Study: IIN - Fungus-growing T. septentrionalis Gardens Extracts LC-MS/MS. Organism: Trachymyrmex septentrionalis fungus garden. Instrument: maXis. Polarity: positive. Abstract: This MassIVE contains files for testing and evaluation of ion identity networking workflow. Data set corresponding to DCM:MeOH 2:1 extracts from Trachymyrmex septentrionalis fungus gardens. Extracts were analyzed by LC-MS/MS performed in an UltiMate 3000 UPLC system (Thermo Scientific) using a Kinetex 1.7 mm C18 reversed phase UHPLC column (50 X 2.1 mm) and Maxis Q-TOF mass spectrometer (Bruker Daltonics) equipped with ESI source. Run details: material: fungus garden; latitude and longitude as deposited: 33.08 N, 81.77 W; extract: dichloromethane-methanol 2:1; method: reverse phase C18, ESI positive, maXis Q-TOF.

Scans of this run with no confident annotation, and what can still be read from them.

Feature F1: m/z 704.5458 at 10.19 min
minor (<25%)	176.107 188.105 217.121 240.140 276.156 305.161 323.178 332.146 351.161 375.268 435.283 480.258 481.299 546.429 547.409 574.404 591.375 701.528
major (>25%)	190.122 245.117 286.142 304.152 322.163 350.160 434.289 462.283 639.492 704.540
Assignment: Ranked ion formulas (unconfirmed): C42H74NO7+ 0.49. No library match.

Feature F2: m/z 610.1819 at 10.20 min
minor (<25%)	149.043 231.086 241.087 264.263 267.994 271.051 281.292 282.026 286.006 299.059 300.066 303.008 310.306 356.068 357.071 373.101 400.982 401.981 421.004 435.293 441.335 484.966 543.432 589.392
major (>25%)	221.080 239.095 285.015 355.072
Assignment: Likely siloxane background ion. A better scan would help confirm this. (p = 0.93)

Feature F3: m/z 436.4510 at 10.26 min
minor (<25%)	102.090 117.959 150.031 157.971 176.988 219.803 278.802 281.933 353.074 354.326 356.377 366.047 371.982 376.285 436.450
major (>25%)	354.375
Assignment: Tentative composition C29H58NO+. (p = 0.81).
Peak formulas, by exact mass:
  436.450: precursor
  354.375: C23H48NO+ loss of C6H10
  102.090: C5H12NO+

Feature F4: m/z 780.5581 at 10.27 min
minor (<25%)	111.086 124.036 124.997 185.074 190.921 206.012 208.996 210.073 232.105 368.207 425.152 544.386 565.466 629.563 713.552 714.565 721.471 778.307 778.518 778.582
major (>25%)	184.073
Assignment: Likely the lipid PC 36:5 (C44H78NO8P, [M+H]+). (p = 0.75).
Peak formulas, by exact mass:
  713.552: C41H78O7P+ loss of C3HNO
  184.073: C5H15NO4P+

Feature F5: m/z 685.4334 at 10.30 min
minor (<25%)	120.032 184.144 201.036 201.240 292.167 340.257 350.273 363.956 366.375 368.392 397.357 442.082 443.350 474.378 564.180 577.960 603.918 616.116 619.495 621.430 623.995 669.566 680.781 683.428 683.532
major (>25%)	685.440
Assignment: Ion formula C42H63NaO4P+; adduct and structure open. This ion alone may not settle the call.

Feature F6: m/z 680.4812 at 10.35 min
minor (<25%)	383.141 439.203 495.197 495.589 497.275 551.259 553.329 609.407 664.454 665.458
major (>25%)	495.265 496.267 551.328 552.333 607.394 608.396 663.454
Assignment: Likely Tris(2,4-di-tert-butylphenyl)phosphate, CC(C)(C)c1ccc(OP(=O)(Oc2ccc(C(C)(C)C)cc2C(C)(C)C)Oc2ccc(C(C)(C)C)cc2C(C)(C)C)c(C(C)(C)C)c1 (C42H63O4P, [M+NH4]+). Class: Organic phosphoric acids and derivatives. (p = 0.80).
Peak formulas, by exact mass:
  664.454: C41H63NO4P+ loss of CH4
  663.454: C42H64O4P+ loss of NH3
  609.407: C38H58O4P+ loss of C4H9N
  607.394: C38H56O4P+ loss of C4H11N
  551.328: C34H48O4P+
  495.265: C30H40O4P+
  439.203: C26H32O4P+
Ranked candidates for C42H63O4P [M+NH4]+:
  Tris(2,4-di-tert-butylphenyl)phosphate, CC(C)(C)c1ccc(OP(=O)(Oc2ccc(C(C)(C)C)cc2C(C)(C)C)Oc2ccc(C(C)(C)C)cc2C(C)(C)C)c(C(C)(C)C)c1: 0.80
  other: 0.20

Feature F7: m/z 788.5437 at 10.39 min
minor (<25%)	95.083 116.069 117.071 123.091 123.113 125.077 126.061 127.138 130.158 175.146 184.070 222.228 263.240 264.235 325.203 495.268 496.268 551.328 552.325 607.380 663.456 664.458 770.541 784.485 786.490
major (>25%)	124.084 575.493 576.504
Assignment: Ion C42H79NO10P+, likely [M+H]+ of C42H78NO10P; structure open. Class: Glycerophospholipids. (p = 0.80).
Peak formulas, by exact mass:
  664.458: C34H67NO9P+
  663.456: C35H68O9P+
  552.325: C26H51NO9P+
  496.268: C22H43NO9P+
  495.268: C23H44O9P+
  130.158: C8H20N+
  116.069: C5H10NO2+
Ranked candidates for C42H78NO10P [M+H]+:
  CCCCCC=CCC=CCCCCCCCC(=O)OC(COC(=O)CCCCCCCCCCCCCCC)COP(=O)(O)OCCNC(C)C(=O)O: 0.20
  other: 0.80

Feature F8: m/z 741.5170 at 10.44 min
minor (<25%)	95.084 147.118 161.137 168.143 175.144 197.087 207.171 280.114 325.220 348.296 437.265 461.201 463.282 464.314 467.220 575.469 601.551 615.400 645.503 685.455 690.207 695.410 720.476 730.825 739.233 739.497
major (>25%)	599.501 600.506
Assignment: Neutral losses: C4H8 to 685.455. Low-mass fragments fit 147.118 C11H15+. Formula: undetermined. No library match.

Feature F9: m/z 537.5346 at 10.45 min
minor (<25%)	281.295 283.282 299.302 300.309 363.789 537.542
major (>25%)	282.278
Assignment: [M+H]+ of C34H68N2O2; a weak lead is N-[2-(hexadecanoylamino)ethyl]hexadecanamide, CCCCCCCCCCCCCCCC(=O)NCCNC(=O)CCCCCCCCCCCCCCC or something close to it. Class: Fatty Acyls. A better scan would help confirm this. (p = 0.59).
Peak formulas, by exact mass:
  282.278: C18H36NO+
  281.295: C18H37N2+
Ranked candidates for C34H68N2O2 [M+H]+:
  N-[2-(hexadecanoylamino)ethyl]hexadecanamide, CCCCCCCCCCCCCCCC(=O)NCCNC(=O)CCCCCCCCCCCCCCC: 0.59
  other: 0.41

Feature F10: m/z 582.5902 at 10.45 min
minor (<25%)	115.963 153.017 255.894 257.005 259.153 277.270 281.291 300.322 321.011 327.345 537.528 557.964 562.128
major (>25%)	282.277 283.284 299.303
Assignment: Tentative composition C36H76N3O2+. A better scan would help confirm this. (p = 0.69).
Peak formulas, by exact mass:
  282.277: C18H36NO+
Ranked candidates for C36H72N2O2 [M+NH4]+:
  N-[2-(hexadecanoylamino)ethyl]octadecanamide, CCCCCCCCCCCCCCCCCC(=O)NCCNC(=O)CCCCCCCCCCCCCCC: 0.30
  other: 0.70

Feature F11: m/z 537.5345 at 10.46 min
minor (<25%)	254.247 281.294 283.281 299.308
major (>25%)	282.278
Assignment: [M+H]+ of C34H68N2O2; a weak lead is N-[2-(hexadecanoylamino)ethyl]hexadecanamide, CCCCCCCCCCCCCCCC(=O)NCCNC(=O)CCCCCCCCCCCCCCC or something close to it. Class: Fatty Acyls. (p = 0.68).
Peak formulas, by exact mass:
  299.308: C18H39N2O+
  282.278: C18H36NO+
  281.294: C18H37N2+
Ranked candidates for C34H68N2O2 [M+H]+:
  N-[2-(hexadecanoylamino)ethyl]hexadecanamide, CCCCCCCCCCCCCCCC(=O)NCCNC(=O)CCCCCCCCCCCCCCC: 0.68
  other: 0.32

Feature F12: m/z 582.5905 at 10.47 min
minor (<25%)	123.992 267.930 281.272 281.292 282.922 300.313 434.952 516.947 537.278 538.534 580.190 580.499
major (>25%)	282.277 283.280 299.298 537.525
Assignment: [M+NH4]+ of C36H72N2O2; a weak lead is N-[2-(hexadecanoylamino)ethyl]octadecanamide, CCCCCCCCCCCCCCCCCC(=O)NCCNC(=O)CCCCCCCCCCCCCCC or something close to it. (p = 0.68).
Peak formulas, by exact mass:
  538.534: C33H68N3O2+ loss of C3H8
  282.277: C18H36NO+
Ranked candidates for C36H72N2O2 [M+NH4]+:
  N-[2-(hexadecanoylamino)ethyl]octadecanamide, CCCCCCCCCCCCCCCCCC(=O)NCCNC(=O)CCCCCCCCCCCCCCC: 0.68
  other: 0.32

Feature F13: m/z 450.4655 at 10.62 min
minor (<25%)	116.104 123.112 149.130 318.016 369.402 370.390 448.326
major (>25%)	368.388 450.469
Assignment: Ion C30H60NO+, likely [M+H]+ of C30H59NO; structure open. Class: Fatty Acyls. (p = 0.76).
Peak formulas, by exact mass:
  450.469: precursor
  368.388: C24H50NO+ loss of C6H10

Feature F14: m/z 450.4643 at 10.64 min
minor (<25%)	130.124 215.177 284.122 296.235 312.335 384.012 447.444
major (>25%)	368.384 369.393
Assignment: Tentative composition C30H60NO+. A better scan would help confirm this. Much of the strong signal is not assigned to this ion.

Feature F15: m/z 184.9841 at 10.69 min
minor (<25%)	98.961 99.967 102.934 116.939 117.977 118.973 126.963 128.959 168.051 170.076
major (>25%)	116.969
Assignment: Likely inorganic or metal-containing ion. (p = 0.80)

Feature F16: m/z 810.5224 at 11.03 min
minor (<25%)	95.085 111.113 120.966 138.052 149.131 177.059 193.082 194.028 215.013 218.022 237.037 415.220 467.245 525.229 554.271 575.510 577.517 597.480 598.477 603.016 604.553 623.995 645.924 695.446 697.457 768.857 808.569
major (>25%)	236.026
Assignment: Ion C42H78NNaO10P+, likely [M+Na]+ of C42H78NO10P; structure open. (p = 0.90).
Peak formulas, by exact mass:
  193.082: C9H14NaO3+
  138.052: C5H9NNaO2+
  95.085: C7H11+

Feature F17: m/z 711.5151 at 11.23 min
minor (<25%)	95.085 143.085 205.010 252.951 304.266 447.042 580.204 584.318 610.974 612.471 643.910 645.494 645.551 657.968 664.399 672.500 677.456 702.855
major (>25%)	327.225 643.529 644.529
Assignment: Low-mass fragments fit 143.085 C11H11+, 95.085 C7H11+. Formula: undetermined. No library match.

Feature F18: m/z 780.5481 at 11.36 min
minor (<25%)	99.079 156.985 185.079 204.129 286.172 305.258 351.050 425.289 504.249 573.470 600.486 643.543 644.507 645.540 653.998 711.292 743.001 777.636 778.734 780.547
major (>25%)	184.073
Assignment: Ion C44H79NO8P+, likely [M+H]+ of C44H78NO8P; structure open. (p = 0.77).
Peak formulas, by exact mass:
  780.547: precursor
  643.543: C38H76O5P+
  184.073: C5H15NO4P+

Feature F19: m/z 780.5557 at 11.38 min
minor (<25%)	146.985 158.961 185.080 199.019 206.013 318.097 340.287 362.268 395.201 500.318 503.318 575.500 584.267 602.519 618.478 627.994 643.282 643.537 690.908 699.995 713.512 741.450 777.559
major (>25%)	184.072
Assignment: Ion C44H79NO8P+, likely [M+H]+ of C44H78NO8P; structure open. Class: Glycerophospholipids. (p = 0.75).
Peak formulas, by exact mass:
  713.512: C40H74O8P+ loss of C4H5N
  575.500: C37H67O4+
  340.287: C20H38NO3+
  185.080: C9H13O4+
  184.072: C5H15NO4P+
  146.985: C4H4O4P+
